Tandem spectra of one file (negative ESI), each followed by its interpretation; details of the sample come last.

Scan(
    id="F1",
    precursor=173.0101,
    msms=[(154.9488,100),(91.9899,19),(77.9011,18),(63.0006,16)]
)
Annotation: Reads as inorganic or metal-containing ion. Estimated probability 0.65. RT = 12.9 min Collision energy 53.

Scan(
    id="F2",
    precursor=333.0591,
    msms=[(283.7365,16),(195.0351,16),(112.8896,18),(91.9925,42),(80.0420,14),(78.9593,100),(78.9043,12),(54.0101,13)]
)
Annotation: Tentative composition C9H18O11P-. RT = 13.6 min Collision energy 53.

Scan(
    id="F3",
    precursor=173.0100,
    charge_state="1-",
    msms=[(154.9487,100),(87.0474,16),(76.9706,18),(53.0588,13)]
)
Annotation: Reads as inorganic or metal-containing ion. Estimated probability 0.65. RT = 13.8 min Collision energy 53.

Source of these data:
Organism or sample type: Mus musculus
Instrument: Thermo Q Exactive Orbitrap
Sample metadata: treatment: intracerebroventricular leptin; material: duodenum intestinal content; time: 4 h after injection; dose: 3 µg per mouse; chromatography: HILIC; Merck SeQuant ZIC-HILIC (150 x 2.1 mm, 5 µm); treatment group: Leptin
Data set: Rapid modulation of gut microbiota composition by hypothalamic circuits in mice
